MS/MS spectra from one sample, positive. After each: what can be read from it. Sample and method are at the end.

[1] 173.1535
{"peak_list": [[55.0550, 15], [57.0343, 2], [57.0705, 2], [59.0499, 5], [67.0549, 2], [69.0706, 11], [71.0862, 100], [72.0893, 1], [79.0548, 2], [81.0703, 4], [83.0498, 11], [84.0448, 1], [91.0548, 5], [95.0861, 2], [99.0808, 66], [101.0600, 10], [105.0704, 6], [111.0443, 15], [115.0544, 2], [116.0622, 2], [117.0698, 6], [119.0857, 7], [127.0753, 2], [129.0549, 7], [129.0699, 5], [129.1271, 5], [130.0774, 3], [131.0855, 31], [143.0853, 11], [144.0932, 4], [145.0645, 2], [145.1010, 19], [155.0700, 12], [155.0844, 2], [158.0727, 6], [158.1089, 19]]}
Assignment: Likely formula C10H20O2 ([M+H]+, ion C10H21O2+). Energy setting: 27.5.
Peak assignments: 129.1271: C8H17O+ | 101.0600: C5H9O2+ | 99.0808: C6H11O+ | 83.0498: C5H7O+ | 81.0703: C6H9+ | 71.0862: C5H11+ | 69.0706: C5H9+ | 59.0499: C3H7O+ | 55.0550: C4H7+

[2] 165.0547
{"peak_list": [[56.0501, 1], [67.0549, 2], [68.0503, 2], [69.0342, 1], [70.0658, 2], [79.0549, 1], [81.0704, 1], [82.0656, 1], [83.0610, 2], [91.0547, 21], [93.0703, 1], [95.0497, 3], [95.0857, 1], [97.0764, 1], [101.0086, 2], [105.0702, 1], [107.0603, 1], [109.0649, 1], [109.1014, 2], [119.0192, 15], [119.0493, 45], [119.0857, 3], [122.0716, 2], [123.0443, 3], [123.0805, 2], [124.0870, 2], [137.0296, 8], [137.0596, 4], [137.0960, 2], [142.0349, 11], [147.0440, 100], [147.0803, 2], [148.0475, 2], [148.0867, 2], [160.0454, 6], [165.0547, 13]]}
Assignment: Tentative composition C9H9O3+. This spectrum alone may not be enough to confirm it. Energy setting: 27.5.
Peak assignments: 165.0547: C9H9O3+ (precursor) | 147.0440: C9H7O2+ | 119.0493: C8H7O+ | 91.0547: C7H7+

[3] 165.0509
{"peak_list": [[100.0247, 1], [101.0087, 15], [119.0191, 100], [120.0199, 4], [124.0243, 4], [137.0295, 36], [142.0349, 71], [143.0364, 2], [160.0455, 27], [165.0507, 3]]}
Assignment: Probably not a sample metabolite as such: magnesium adduct ion, MgC6H9N2O2+. Energy setting: 27.5.

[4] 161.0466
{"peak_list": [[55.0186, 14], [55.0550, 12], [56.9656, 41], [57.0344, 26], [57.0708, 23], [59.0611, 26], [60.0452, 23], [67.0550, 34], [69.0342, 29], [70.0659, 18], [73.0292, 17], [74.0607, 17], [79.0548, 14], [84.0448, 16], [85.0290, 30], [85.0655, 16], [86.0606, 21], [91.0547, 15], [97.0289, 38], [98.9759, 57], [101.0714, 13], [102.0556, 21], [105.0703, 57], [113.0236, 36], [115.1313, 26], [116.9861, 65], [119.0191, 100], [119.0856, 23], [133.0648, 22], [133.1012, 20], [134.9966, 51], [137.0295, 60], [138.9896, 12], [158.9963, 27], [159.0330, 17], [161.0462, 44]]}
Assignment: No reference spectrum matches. No confident formula. Fragments with one fitting formula: 113.0236 C5H5O3+, 101.0714 C4H9N2O+, 97.0289 C5H5O2+, 91.0547 C7H7+, 86.0606 C4H8NO+, 85.0290 C4H5O2+, 84.0448 C4H6NO+, 79.0548 C6H7+, 74.0607 C3H8NO+. Energy setting: 27.5.

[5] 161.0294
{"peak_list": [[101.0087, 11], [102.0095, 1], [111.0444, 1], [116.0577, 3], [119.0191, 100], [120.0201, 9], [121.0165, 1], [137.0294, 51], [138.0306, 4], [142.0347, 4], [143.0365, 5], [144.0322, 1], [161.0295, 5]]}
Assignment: Probably not a sample metabolite as such: magnesium adduct ion, MgC4H9O5+. Energy setting: 27.5.

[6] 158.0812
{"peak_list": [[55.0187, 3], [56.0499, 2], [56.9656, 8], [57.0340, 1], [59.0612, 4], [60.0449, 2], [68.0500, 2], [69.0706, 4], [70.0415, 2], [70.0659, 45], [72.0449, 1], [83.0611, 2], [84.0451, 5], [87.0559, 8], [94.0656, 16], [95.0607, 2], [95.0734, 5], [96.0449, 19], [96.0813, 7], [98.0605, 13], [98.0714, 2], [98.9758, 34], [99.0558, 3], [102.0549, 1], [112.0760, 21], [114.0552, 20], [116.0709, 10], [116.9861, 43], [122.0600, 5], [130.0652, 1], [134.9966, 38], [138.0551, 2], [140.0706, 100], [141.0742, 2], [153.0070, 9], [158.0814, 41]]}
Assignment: Likely formula C7H11NO3 ([M+H]+, ion C7H12NO3+). Energy setting: 27.5.
Peak assignments: 158.0814: C7H12NO3+ (precursor) | 140.0706: C7H10NO2+ | 122.0600: C7H8NO+ | 116.0709: C5H10NO2+ | 114.0552: C5H8NO2+ | 112.0760: C6H10NO+ | 98.0605: C5H8NO+ | 96.0813: C6H10N+ | 96.0449: C5H6NO+ | 94.0656: C6H8N+ | 84.0451: C4H6NO+ | 70.0659: C4H8N+

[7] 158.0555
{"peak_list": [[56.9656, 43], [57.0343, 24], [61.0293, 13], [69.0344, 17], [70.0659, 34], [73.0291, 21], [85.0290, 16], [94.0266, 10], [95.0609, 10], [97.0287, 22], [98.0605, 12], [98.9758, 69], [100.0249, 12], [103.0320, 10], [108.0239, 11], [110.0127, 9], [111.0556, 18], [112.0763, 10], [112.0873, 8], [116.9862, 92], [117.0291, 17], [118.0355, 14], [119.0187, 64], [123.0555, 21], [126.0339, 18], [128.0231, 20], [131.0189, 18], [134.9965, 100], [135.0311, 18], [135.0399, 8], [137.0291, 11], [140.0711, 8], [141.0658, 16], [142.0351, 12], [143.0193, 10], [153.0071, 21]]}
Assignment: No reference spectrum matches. No confident formula. Fragments with one fitting formula: 111.0556 C5H7N2O+, 95.0609 C5H7N2+, 85.0290 C4H5O2+. Energy setting: 27.5.

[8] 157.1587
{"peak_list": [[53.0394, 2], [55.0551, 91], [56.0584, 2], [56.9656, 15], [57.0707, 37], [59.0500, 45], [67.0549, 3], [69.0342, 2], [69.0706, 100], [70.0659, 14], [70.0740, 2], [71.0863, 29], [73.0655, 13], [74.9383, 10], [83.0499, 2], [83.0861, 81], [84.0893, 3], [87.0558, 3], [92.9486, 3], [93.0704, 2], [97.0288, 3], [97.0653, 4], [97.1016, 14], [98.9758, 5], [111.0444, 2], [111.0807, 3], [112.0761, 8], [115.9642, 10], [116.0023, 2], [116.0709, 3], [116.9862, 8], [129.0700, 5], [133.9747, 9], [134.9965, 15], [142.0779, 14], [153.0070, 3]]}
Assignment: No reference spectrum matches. No confident formula. Fragments with one fitting formula: 97.1016 C7H13+, 83.0861 C6H11+. Energy setting: 27.5.

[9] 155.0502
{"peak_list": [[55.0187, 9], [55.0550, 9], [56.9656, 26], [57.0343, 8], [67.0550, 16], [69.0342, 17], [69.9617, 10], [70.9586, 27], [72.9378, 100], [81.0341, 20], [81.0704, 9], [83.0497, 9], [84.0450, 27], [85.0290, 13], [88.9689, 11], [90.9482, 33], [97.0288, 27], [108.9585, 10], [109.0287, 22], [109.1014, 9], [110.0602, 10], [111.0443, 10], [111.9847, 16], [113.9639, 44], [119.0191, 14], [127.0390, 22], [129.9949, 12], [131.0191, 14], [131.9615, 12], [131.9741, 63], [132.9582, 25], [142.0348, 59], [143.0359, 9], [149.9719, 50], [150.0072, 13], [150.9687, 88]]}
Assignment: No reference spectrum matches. No confident formula. Fragments with one fitting formula: 81.0704 C6H9+. Energy setting: 27.5.

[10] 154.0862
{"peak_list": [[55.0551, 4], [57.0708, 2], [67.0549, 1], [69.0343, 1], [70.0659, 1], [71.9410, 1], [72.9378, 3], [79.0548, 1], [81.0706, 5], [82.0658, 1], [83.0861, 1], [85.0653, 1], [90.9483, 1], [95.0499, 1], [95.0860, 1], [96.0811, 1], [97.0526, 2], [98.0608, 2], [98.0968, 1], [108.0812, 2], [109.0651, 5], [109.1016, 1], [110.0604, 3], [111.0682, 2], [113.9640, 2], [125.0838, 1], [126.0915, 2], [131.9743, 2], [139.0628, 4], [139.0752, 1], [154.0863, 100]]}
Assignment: Likely formula C8H11NO2 ([M+H]+, ion C8H12NO2+). Energy setting: 27.5.
Peak assignments: 154.0863: C8H12NO2+ (precursor) | 139.0628: C7H9NO2+• | 126.0915: C7H12NO+ | 110.0604: C6H8NO+ | 109.0651: C7H9O+ | 108.0812: C7H10N+ | 98.0968: C6H12N+ | 98.0608: C5H8NO+ | 96.0811: C6H10N+ | 95.0860: C7H11+ | 95.0499: C6H7O+ | 85.0653: C5H9O+ | 83.0861: C6H11+ | 82.0658: C5H8N+ | 81.0706: C6H9+ | 79.0548: C6H7+ | 70.0659: C4H8N+ | 69.0343: C4H5O+ | 67.0549: C5H7+ | 57.0708: C4H9+ | 55.0551: C4H7+

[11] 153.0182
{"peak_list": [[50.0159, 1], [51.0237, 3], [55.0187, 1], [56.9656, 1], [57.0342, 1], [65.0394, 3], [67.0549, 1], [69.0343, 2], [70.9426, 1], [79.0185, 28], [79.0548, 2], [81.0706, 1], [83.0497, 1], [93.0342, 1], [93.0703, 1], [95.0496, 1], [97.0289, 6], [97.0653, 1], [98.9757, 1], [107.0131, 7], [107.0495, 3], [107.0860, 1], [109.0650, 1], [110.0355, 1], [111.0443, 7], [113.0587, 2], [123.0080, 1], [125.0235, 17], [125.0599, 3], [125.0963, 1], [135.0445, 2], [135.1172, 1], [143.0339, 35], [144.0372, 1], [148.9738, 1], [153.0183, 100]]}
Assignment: Composition C7H5O4+; not identified further. Class: Benzene and substituted derivatives. Energy setting: 27.5.
Peak assignments: 153.0183: C7H5O4+ (precursor) | 125.0235: C6H5O3+ | 97.0289: C5H5O2+ | 79.0185: C5H3O+ | 69.0343: C4H5O+ | 65.0394: C5H5+ | 55.0187: C3H3O+ | 51.0237: C4H3+

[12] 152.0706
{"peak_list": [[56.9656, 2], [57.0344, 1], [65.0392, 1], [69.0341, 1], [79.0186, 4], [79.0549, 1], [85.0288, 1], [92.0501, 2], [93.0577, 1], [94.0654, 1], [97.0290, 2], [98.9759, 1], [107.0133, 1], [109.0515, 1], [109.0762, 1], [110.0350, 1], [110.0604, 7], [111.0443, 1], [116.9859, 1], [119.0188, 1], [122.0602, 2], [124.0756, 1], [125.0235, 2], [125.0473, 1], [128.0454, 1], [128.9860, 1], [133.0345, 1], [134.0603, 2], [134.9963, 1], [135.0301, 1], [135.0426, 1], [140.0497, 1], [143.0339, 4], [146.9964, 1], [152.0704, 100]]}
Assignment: Likely formula C8H9NO2 ([M+H]+, ion C8H10NO2+). Energy setting: 27.5.
Peak assignments: 152.0704: C8H10NO2+ (precursor) | 134.0603: C8H8NO+ | 124.0756: C7H10NO+ | 122.0602: C7H8NO+ | 111.0443: C6H7O2+ | 110.0604: C6H8NO+ | 97.0290: C5H5O2+ | 94.0654: C6H8N+ | 93.0577: C6H7N+• | 92.0501: C6H6N+ | 85.0288: C4H5O2+ | 79.0549: C6H7+ | 79.0186: C5H3O+ | 69.0341: C4H5O+ | 65.0392: C5H5+ | 57.0344: C3H5O+
Ranked candidates for C8H9NO2 [M+H]+: Acetaminophen, CC(=O)Nc1ccc(O)cc1 (0.36) | 3-Acetamidophenol, CC(=O)Nc1cccc(O)c1 (0.03) | something else (0.61)

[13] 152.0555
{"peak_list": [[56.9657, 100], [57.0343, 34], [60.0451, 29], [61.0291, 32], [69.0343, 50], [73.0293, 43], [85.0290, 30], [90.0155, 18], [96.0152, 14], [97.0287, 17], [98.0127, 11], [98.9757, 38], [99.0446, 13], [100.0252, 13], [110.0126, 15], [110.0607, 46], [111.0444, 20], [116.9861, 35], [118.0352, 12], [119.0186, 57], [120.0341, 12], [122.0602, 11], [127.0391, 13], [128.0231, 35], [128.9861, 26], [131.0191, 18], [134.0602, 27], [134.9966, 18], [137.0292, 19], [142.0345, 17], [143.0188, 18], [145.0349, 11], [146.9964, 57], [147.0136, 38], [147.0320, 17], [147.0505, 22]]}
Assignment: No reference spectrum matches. No confident formula. Fragments with one fitting formula: 99.0446 C5H7O2+, 85.0290 C4H5O2+. Energy setting: 27.5.

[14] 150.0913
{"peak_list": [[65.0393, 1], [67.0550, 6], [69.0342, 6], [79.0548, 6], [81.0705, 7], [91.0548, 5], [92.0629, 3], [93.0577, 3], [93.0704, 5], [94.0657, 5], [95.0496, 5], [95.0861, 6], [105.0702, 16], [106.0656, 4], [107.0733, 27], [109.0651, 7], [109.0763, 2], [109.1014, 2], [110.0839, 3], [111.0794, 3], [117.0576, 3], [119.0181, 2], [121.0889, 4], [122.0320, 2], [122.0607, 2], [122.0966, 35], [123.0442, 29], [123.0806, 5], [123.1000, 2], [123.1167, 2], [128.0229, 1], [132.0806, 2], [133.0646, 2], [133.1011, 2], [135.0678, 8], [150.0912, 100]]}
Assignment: Likely formula C9H11NO ([M+H]+, ion C9H12NO+). Energy setting: 27.5.
Peak assignments: 150.0912: C9H12NO+ (precursor) | 135.0678: C8H9NO+• | 133.0646: C9H9O+ | 132.0806: C9H10N+ | 123.0806: C8H11O+ | 122.0966: C8H12N+ | 122.0607: C7H8NO+ | 121.0889: C8H11N+• | 109.0651: C7H9O+ | 107.0733: C7H9N+• | 106.0656: C7H8N+ | 105.0702: C8H9+ | 95.0861: C7H11+ | 95.0496: C6H7O+ | 94.0657: C6H8N+ | 93.0704: C7H9+ | 91.0548: C7H7+ | 81.0705: C6H9+ | 79.0548: C6H7+ | 69.0342: C4H5O+ | 67.0550: C5H7+ | 65.0393: C5H5+

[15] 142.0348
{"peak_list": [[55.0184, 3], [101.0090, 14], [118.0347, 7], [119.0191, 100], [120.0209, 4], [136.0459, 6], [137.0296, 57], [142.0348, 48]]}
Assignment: Probably not a sample metabolite as such: magnesium adduct ion, MgC4H8NO3+. Energy setting: 27.5.

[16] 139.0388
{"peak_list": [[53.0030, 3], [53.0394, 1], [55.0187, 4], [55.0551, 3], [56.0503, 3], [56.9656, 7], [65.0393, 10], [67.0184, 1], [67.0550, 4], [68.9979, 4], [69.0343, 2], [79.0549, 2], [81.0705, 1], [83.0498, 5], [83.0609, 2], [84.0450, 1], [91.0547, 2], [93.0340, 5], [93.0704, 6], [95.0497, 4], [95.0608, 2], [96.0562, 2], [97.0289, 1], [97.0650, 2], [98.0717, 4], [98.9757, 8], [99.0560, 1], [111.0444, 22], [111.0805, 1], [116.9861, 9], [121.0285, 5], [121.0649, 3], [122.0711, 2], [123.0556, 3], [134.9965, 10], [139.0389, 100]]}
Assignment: Likely formula C7H6O3 ([M+H]+, ion C7H7O3+). Energy setting: 27.5.
Peak assignments: 139.0389: C7H7O3+ (precursor) | 121.0285: C7H5O2+ | 111.0444: C6H7O2+ | 97.0289: C5H5O2+ | 95.0497: C6H7O+ | 93.0340: C6H5O+ | 83.0498: C5H7O+ | 69.0343: C4H5O+ | 68.9979: C3HO2+ | 67.0550: C5H7+ | 67.0184: C4H3O+ | 65.0393: C5H5+ | 55.0551: C4H7+ | 55.0187: C3H3O+ | 53.0394: C4H5+ | 53.0030: C3HO+
Ranked candidates for C7H6O3 [M+H]+: 3,6-dihydroxycyclohepta-2,4,6-trien-1-one, O=c1cc(O)ccc(O)c1 (0.28) | 2-hydroxy-5-methylcyclohexa-2,5-diene-1,4-dione, CC1=CC(=O)C(O)=CC1=O (0.09) | something else (0.63)

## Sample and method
Source given for the study: Vernicia fordii
MS platform: Q Exactive
Project: Reference metabolome of Vernicia fordii, several tissues, redundant spectra removed
